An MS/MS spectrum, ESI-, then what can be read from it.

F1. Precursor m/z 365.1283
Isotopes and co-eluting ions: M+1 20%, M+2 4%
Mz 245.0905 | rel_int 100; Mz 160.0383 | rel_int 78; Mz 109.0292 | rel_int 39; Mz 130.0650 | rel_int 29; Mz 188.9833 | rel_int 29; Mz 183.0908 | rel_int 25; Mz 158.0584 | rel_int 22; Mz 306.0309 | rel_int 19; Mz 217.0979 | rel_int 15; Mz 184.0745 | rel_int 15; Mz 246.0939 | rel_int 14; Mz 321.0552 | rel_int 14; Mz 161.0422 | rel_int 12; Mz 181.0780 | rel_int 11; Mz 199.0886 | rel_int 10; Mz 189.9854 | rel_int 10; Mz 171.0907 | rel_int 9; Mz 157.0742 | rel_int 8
Formula: undetermined. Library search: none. RT 112 s. CE 15.

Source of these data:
Mass spectrometer: Waters SYNAPT G2-S
